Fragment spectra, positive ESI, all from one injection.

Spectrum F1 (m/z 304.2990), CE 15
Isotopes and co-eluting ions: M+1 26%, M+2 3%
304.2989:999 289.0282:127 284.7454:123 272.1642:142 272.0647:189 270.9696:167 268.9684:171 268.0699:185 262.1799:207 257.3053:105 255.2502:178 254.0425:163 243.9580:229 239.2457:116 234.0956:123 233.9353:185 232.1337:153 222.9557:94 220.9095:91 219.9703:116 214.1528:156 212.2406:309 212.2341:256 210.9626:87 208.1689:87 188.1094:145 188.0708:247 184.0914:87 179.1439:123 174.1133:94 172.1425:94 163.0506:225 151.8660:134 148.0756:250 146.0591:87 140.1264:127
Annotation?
Tentative composition C21H38N+. This scan alone may not settle the call. Some main peaks are unassigned, so the spectrum may be mixed. RT 674 s.

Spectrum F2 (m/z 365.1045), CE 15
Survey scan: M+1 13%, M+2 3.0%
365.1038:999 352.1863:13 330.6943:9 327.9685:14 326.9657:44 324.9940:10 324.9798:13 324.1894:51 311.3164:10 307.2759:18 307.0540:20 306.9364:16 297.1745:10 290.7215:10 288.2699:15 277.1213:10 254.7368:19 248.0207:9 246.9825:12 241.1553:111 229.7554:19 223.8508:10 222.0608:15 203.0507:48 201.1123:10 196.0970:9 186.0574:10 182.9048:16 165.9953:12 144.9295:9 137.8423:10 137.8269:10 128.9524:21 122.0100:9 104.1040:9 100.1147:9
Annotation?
Tentative composition C12H22NaO11+. This scan alone may not settle the call. RT 659 s.

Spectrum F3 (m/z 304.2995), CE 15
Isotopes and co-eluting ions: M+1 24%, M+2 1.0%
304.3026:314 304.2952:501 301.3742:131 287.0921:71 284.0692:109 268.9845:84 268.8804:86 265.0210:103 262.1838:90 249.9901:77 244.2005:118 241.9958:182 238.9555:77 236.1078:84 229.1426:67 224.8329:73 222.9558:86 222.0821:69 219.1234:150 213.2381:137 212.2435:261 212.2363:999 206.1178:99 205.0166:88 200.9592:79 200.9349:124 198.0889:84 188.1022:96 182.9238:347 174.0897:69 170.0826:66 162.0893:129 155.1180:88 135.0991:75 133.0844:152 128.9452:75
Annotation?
[M]+ of C21H38N; a weak lead is Benzododecinium, CCCCCCCCCCCC[N+](C)(C)Cc1ccccc1 or something close to it. Some main peaks are unassigned, so the spectrum may be mixed. RT 691 s.

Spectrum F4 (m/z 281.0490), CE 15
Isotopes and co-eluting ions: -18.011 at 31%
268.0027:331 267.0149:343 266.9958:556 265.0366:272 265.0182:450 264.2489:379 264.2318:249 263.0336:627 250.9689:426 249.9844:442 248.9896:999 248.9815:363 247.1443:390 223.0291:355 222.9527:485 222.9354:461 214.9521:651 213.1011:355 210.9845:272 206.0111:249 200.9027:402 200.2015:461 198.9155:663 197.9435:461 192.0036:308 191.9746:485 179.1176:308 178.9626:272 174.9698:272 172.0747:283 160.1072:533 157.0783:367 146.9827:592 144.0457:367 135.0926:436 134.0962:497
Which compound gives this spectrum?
Formula: undetermined. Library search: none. RT 669 s.

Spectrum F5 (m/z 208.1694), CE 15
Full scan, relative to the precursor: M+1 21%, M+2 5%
208.1695:999[C13H22NO+ (precursor)] 195.1472:40 194.1519:165 193.1452:305 192.9495:36 192.1391:630[C12H18NO+ (loss of CH4)] 192.0853:56 192.0795:41 181.1111:43 180.1295:35 180.1224:37 178.9207:30 178.1227:551[C11H16NO+ (loss of C2H6)] 177.1467:55 177.1175:72 176.1080:158 176.0670:59 166.1610:30 165.1174:87 165.0691:36 163.9525:64 163.1009:72 163.0950:42 162.0876:46 152.1077:32[C9H14NO+ (loss of C4H8)] 148.0765:33 147.1019:43 143.9824:35 140.9671:33 136.0792:32 132.0660:33 131.1365:87 123.0681:48 122.9560:30 122.0606:41[C7H8NO+ (loss of C6H14)] 108.0808:35[C7H10N+]
Identity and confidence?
Tentative composition C13H22NO+. This scan alone may not settle the call. RT 692 s.

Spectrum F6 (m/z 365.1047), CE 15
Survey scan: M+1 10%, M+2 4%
365.1061:999[C12H22NaO11+ (precursor)] 351.2920:41 349.1005:45 348.1000:113 348.0923:59 347.0938:747[C12H20NaO10+ (loss of H2O)] 341.3536:35 329.0962:61 327.9742:43 327.9623:90 326.9606:74 324.9892:37 324.3203:80 305.9622:76 264.1740:53 264.0838:55 241.1499:53 240.2378:59 211.1097:51 205.2164:65 205.0395:70 203.0559:55[C8H11O6+] 194.1172:61 184.0742:49 172.0001:84[C6H4O6+•] 169.9711:35 169.0406:51 168.0079:41 167.1196:51 163.0093:37 153.0724:43 145.8204:47 132.1027:65 129.0676:47 128.9532:150 113.1449:39
Which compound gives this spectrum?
Tentative composition C12H22NaO11+. RT 627 s.

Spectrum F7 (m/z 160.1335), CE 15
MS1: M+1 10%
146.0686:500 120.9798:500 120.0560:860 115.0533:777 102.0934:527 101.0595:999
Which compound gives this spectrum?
Tentative composition C8H18NO2+. Some main peaks are unassigned, so the spectrum may be mixed. RT 644 s.

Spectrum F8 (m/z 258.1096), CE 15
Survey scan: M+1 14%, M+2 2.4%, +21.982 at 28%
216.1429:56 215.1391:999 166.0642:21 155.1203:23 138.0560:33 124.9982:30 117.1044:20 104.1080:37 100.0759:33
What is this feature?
Ion formula C8H21NO6P+; adduct and structure open. Some main peaks are unassigned, so the spectrum may be mixed. RT 668 s.

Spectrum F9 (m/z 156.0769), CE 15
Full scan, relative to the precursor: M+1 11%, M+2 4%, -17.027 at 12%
144.0983:111 131.0727:84 121.9500:205 110.0709:999[C5H8N3+ (loss of CH2O2)]
What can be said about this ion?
C6H10N3O2+; most likely C6H9N3O2 as [M+H]+. No structure assigned. RT 689 s.
Possible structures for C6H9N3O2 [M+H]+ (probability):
histidine, NC(Cc1c[nH]cn1)C(=O)O, p=0.37
Cc1ncc(N)n1CC(=O)O (in silico), p=0.03
none of these, p=0.60

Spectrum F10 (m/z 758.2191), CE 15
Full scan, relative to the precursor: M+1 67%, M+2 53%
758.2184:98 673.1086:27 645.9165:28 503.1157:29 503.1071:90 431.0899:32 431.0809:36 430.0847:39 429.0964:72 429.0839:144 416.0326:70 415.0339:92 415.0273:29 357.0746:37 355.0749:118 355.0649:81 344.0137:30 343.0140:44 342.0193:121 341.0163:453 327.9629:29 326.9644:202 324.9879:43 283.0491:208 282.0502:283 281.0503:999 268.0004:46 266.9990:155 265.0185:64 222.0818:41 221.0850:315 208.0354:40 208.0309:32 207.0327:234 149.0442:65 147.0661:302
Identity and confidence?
Likely siloxane background ion. RT 694 s.

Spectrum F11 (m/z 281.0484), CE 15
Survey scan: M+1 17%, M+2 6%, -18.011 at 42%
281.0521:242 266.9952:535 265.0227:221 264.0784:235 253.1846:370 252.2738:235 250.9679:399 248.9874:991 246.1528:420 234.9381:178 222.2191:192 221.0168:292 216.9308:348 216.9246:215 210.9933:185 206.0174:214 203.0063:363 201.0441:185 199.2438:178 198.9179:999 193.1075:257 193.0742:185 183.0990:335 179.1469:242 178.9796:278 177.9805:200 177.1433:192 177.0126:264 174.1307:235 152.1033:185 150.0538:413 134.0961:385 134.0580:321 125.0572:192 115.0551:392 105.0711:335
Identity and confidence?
Losses from the precursor: C2H5NO2 to 206.0174. Small ions: 115.0551 C9H7+, 105.0711 C8H9+. Formula: undetermined. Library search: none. RT 701 s.

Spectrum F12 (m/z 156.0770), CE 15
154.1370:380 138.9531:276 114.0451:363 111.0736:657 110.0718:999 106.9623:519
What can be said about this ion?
[M+H]+ of C6H9N3O2; best candidate, uncertain: histidine, NC(Cc1c[nH]cn1)C(=O)O. Some main peaks are unassigned, so the spectrum may be mixed. The spectrum may be mixed. RT 704 s.

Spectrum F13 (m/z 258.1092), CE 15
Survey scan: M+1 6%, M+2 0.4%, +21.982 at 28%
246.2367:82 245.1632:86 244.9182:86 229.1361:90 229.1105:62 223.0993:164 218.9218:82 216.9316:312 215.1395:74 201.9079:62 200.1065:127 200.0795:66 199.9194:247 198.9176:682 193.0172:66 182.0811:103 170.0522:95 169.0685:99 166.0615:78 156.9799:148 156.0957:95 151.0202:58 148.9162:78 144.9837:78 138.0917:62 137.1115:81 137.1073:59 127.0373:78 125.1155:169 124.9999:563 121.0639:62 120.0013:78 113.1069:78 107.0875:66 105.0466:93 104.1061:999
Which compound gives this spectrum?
Ion formula C8H21NO6P+; adduct and structure open. Some main peaks are unassigned, so the spectrum may be mixed. RT 684 s.

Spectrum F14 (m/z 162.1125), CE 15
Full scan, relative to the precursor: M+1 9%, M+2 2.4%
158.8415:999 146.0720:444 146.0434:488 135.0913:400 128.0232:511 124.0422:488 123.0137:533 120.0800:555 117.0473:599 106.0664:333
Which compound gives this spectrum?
Tentative composition C7H16NO3+. This scan alone may not settle the call. Some main peaks are unassigned, so the spectrum may be mixed. RT 672 s.

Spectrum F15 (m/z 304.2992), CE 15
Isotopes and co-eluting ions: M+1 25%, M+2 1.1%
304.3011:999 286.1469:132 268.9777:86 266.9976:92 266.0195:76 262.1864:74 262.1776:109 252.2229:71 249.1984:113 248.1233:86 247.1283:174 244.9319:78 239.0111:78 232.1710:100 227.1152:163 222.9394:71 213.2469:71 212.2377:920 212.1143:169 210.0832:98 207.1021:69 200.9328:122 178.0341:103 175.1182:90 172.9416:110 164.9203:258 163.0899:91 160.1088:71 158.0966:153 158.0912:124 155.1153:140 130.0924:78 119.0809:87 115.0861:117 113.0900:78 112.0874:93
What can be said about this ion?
[M]+ of C21H38N; a weak lead is Benzododecinium, CCCCCCCCCCCC[N+](C)(C)Cc1ccccc1 or something close to it. RT 660 s.

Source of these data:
Instrument: Waters SYNAPT G2-S
